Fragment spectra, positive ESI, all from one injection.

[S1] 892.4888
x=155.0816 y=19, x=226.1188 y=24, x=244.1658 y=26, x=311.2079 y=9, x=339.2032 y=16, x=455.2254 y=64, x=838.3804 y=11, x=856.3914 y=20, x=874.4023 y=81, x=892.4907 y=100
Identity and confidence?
Low-mass fragments fit 155.0816 C7H11N2O2+. RT 5.7 min.

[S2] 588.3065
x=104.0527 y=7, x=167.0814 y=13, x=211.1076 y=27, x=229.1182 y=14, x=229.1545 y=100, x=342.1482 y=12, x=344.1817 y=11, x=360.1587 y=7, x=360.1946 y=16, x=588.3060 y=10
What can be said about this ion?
Low-mass fragments fit 167.0814 C8H11N2O2+. Formula candidates: C34H42N3O6+ (score 0.38, explains 96%). RT 5.8 min.

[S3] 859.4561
x=173.1288 y=11 = C8H17N2O2+, x=199.1081 y=15 = C9H15N2O3+, x=217.1340 y=16 = C13H17N2O+, x=227.1031 y=31, x=245.1290 y=11 = C14H17N2O2+, x=344.1824 y=86, x=516.2827 y=18, x=588.3039 y=100, x=659.3407 y=27, x=859.4595 y=62 = precursor
What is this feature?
Likely formula C41H62N8O12 ([M+H]+, ion C41H63N8O12+). Estimated probability 0.86. RT 5.8 min.

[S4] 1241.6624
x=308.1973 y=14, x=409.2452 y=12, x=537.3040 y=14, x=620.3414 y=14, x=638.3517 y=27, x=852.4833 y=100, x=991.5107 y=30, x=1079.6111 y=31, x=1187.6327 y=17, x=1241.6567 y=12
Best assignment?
Neutral losses: 3 H2O to 1187.6327, C6H10O5 to 1079.6111. RT 5.9 min.

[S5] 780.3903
x=147.0766 y=4 = C5H11N2O3+, x=183.1495 y=4 = C10H19N2O+, x=244.1296 y=27, x=323.2448 y=3, x=409.2220 y=8, x=440.2513 y=6, x=537.3773 y=9, x=552.2807 y=5, x=681.3229 y=35, x=780.3916 y=100 = precursor
Identity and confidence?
Likely formula C37H55N7O10 ([M+Na]+, ion C37H55N7NaO10+). Class: Carboxylic acids and derivatives. A better scan would help confirm this. Estimated probability 0.86. RT 5.9 min.
Structure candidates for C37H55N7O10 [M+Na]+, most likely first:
CC(NC(=O)C(N)C(C)C)C(=O)N1CCCC1C(=O)NC(Cc1ccccc1)C(=O)N1CCCC1C(=O)NC(CCC(=O)O)C(=O)NC(C(=O)O)C(C)C (in silico): 17%
none of these: 83%

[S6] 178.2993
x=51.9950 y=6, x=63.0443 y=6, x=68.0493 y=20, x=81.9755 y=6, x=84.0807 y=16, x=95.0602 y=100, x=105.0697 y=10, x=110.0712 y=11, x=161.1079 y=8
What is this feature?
Unknown. RT 5.9 min.

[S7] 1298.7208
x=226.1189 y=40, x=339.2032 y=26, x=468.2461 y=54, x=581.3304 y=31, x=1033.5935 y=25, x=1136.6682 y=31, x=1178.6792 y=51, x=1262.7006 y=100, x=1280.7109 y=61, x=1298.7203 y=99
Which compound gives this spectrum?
Neutral losses: H2O to 1280.7109, 2 H2O to 1262.7006, C6H10O5 to 1136.6682. RT 5.9 min.

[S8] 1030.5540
x=319.1745 y=5, x=375.2374 y=2, x=432.2589 y=6, x=561.3017 y=8, x=589.2967 y=4, x=773.4537 y=3, x=916.5128 y=6, x=941.5447 y=11, x=1013.5290 y=18 = C46H74N10NaO14+ (NH3 lost), x=1030.5557 y=100 = precursor
What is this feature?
Tentative composition C46H77N11NaO14+. Estimated probability 0.69. RT 6.0 min.

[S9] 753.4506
x=169.1338 y=12 = C9H17N2O+, x=197.1290 y=8 = C10H17N2O2+, x=226.1190 y=28 = C10H16N3O3+, x=310.2129 y=8 = C16H28N3O3+, x=327.1670 y=8, x=345.1776 y=100, x=409.2818 y=7, x=541.2990 y=46, x=625.2502 y=24, x=753.4492 y=30 = precursor
Identity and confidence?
Likely formula C35H60N8O10 ([M+H]+, ion C35H61N8O10+). Estimated probability 0.78. RT 6.1 min.
Structure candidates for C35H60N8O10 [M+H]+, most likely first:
CC(C)CC(NC(=O)C(N)C(C)C)C(=O)N1CCCC1C(=O)NC(C(=O)N1CCCC1C(=O)NC(CCC(N)=O)C(=O)NC(C(=O)O)C(C)O)C(C)C (in silico): 6%
CCC(C)C(NC(=O)C(N)C(C)C)C(=O)N1CCCC1C(=O)NC(C(=O)N1CCCC1C(=O)NC(CCC(N)=O)C(=O)NC(C(=O)O)C(C)O)C(C)C (in silico): 4%
none of these: 90%

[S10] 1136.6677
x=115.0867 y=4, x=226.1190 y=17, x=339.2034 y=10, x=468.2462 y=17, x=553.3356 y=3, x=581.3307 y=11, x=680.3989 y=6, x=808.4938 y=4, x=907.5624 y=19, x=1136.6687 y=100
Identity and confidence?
Low-mass fragments fit 115.0867 C5H11N2O+. RT 6.1 min.

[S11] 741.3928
x=120.0809 y=5 = C8H10N+, x=155.0817 y=12 = C7H11N2O2+, x=183.1495 y=8 = C10H19N2O+, x=217.1339 y=5 = C13H17N2O+, x=230.1138 y=18, x=337.2238 y=12 = C17H29N4O3+, x=365.2190 y=7, x=484.2925 y=14 = C26H38N5O4+, x=512.2874 y=15 = C27H38N5O5+, x=741.3934 y=100 = precursor
Best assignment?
Tentatively CCC(C)C(NC(=O)C1CCCN1C(=O)CNC(=O)C1CCCN1C(=O)C(N)Cc1ccccc1)C(=O)N1CCCC1C(=O)NC(CC(N)=O)C(=O)O or a related isomer (C36H52N8O9, [M+H]+). Estimated probability 0.51. RT 6.1 min.
Structure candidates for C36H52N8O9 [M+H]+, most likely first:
CCC(C)C(NC(=O)C1CCCN1C(=O)CNC(=O)C1CCCN1C(=O)C(N)Cc1ccccc1)C(=O)N1CCCC1C(=O)NC(CC(N)=O)C(=O)O: 35%
CC(C)CC(NC(=O)C1CCCN1C(=O)CNC(=O)C1CCCN1C(=O)C(N)Cc1ccccc1)C(=O)N1CCCC1C(=O)NC(CC(N)=O)C(=O)O (in silico): 4%
none of these: 61%

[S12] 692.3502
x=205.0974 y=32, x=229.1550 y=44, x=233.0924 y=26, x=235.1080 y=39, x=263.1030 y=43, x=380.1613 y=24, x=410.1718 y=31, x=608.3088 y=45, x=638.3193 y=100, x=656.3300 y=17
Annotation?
Neutral losses: 2 H2O to 656.3300, 3 H2O to 638.3193. RT 6.1 min.

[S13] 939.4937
x=155.0817 y=11 = C7H11N2O2+, x=183.1495 y=10 = C10H19N2O+, x=217.1339 y=3 = C13H17N2O+, x=252.1347 y=7 = C12H18N3O3+, x=331.1619 y=11, x=337.2240 y=24 = C17H29N4O3+, x=365.2191 y=12, x=609.3404 y=10, x=695.3732 y=32, x=939.4941 y=100 = precursor
Annotation?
Likely formula C45H66N10O12 ([M+H]+, ion C45H67N10O12+). Estimated probability 0.90. RT 6.2 min.

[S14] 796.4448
x=180.1021 y=20 = C10H14NO2+, x=244.1294 y=100 = C10H18N3O4+, x=291.1706 y=15 = C16H23N2O3+, x=293.1862 y=21 = C16H25N2O3+, x=321.1813 y=24, x=440.2508 y=41 = C20H34N5O6+, x=487.2919 y=22 = C26H39N4O5+, x=517.3026 y=36 = C27H41N4O6+, x=742.4129 y=15 = C37H56N7O9+ (3 H2O lost), x=760.4244 y=16 = C37H58N7O10+ (2 H2O lost)
What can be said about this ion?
Tentative composition C37H62N7O12+. Another ion of the same compound would help confirm this. Estimated probability 0.68. RT 6.3 min.

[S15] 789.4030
x=229.1545 y=47 = C11H21N2O3+, x=286.1759 y=15 = C13H24N3O4+, x=343.1652 y=19 = C19H23N2O4+, x=371.1601 y=12 = C20H23N2O5+, x=383.2289 y=100 = C18H31N4O5+, x=627.3500 y=62 = C32H47N6O7+, x=669.3604 y=15, x=753.3810 y=47 = C38H53N6O10+ (2 H2O lost), x=771.3920 y=23 = C38H55N6O11+ (H2O lost), x=789.4093 y=22 = precursor
Which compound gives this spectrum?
Likely formula C38H56N6O12 ([M+H]+, ion C38H57N6O12+). Estimated probability 0.90. RT 6.4 min.

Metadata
Mass spectrometer: Orbitrap Fusion Lumos
Preparation in this study: Culture extracted with methanol-water (4:1); reverse-phase C18 LC-MS, positive electrospray, Orbitrap Fusion Lumos.
Material: culture
Run type: medium control
Treatment: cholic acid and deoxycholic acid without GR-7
Extract: methanol-water (4:1)
Method: C18 reverse phase, positive ESI, Orbitrap Fusion Lumos
Data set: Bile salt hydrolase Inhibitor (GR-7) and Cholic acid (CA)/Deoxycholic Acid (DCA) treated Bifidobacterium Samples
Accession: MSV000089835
